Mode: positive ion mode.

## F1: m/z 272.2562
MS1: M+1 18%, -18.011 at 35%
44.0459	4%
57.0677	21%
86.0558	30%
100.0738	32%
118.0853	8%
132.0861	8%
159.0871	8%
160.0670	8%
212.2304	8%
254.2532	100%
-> The ion is C16H34NO2+. This scan alone may not settle the call. Some main peaks are unassigned, so the spectrum may be mixed. Retention 41 s.

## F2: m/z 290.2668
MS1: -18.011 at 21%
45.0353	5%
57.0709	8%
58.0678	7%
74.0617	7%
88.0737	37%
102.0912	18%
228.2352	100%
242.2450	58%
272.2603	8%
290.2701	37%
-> The ion is C16H36NO3+. This scan alone may not settle the call. Some main peaks are unassigned, so the spectrum may be mixed. Retention 41 s.

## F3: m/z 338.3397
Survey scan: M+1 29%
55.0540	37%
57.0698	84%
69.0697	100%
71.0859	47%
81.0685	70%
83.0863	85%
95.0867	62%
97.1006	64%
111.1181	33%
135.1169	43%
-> A weak lead: FA 22:1 amide, C22H43NO, [M+H]+. (p = 0.50). Retention 41 s.
Peaks: 55.0540 = C4H7+; 57.0698 = C4H9+; 69.0697 = C5H9+; 71.0859 = C5H11+; 81.0685 = C6H9+; 83.0863 = C6H11+; 95.0867 = C7H11+; 97.1006 = C7H13+; 111.1181 = C8H15+; 135.1169 = C10H15+

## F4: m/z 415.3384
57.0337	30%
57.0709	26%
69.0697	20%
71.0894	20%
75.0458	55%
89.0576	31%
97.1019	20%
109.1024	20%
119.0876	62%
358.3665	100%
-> The ion is C24H47O5+. This scan alone may not settle the call. Some main peaks are unassigned, so the spectrum may be mixed. Retention 41 s.

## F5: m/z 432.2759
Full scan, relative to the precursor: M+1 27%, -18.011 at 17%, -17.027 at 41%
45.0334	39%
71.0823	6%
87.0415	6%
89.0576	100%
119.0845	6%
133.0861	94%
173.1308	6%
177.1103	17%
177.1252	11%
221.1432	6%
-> The ion is C18H42NO10+. Likely class: Organooxygen compounds. (p = 1.00). Retention 41 s.
Peaks: 45.0334 = C2H5O+; 119.0845 = C9H11+; 133.0861 = C6H13O3+; 173.1308 = C13H17+; 177.1103 = C8H17O4+

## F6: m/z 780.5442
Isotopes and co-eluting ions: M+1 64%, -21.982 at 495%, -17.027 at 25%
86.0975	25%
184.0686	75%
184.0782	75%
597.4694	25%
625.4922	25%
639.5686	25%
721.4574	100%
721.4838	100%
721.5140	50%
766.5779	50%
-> Tentative composition C44H79NO8P+. This scan alone may not settle the call. Retention 41 s.

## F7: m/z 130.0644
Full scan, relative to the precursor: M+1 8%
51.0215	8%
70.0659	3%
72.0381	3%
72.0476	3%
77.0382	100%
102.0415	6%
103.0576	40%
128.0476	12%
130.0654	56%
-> The ion is C9H8N+. This scan alone may not settle the call. (p = 0.90). Retention 42 s.
Peaks: 51.0215 = C4H3+ (C5H5N lost); 77.0382 = C6H5+ (C3H3N lost); 130.0654 = precursor

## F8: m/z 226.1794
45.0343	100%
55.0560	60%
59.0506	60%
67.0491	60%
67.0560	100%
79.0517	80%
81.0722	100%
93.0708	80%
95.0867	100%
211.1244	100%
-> The ion is C13H24NO2+. This scan alone may not settle the call. Some main peaks are unassigned, so the spectrum may be mixed. The spectrum may be mixed. Retention 42 s.

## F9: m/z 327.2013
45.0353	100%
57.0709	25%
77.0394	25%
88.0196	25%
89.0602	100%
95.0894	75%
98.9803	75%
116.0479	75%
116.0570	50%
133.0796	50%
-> Tentative composition C14H31O8+. Some main peaks are unassigned, so the spectrum may be mixed. Retention 42 s.

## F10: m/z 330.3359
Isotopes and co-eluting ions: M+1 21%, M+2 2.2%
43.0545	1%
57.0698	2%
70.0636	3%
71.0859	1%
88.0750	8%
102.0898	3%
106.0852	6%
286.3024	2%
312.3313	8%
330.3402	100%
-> By mass alone: 106.0852 C4H12NO2+, 88.0750 C4H10NO+, 71.0859 C5H11+, 70.0636 C4H8N+, 57.0698 C4H9+, 43.0545 C3H7+. Often a marker: 70.0636 (proline immonium); isomers are possible. Retention 42 s.

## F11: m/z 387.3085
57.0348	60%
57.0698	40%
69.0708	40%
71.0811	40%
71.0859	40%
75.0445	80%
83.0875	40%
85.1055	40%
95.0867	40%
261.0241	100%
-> By mass alone: 95.0867 C7H11+, 75.0445 C3H7O2+, 71.0859 C5H11+, 69.0708 C5H9+, 57.0698 C4H9+, 57.0348 C3H5O+. Retention 42 s.

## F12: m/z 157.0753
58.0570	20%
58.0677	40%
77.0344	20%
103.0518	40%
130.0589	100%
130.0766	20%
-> Tentative composition C10H9N2+. This ion alone may not settle the call. Some main peaks are unassigned, so the spectrum may be mixed. Retention 42 s.

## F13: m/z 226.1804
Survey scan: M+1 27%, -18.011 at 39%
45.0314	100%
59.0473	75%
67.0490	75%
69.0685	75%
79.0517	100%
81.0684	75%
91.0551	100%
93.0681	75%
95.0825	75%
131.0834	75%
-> The ion is C13H24NO2+. This scan alone may not settle the call. Some main peaks are unassigned, so the spectrum may be mixed. Retention 42 s.

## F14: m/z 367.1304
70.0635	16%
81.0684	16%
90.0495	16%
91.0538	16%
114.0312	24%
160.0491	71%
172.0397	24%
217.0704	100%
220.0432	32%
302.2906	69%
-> Tentative composition C17H23N2O5S+. This scan alone may not settle the call. Retention 42 s.

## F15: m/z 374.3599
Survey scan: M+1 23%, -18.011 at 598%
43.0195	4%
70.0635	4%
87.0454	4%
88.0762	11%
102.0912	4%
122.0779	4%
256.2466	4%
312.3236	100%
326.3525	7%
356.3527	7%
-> Formula candidates: C22H48NO3+ 0.84. The first would be C22H47NO3 as [M+H]+. Under C22H48NO3+: peaks explained: 356.3527 C22H46NO2+, 312.3236 C20H42NO+, 88.0762 C4H10NO+. Retention 42 s.

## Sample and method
Species: Homo sapiens
Mass spectrometer: ABI Sciex 6600 TripleTOF
Sample: genotype: wild type; material: Cultured cells; strain: PLC/PRF/5 (PLC) hepatocellular carcinoma cell line; chromatography: HILIC; ACQUITY UPLC BEH Amide (100 x 2.1mm,1.7um)
Study: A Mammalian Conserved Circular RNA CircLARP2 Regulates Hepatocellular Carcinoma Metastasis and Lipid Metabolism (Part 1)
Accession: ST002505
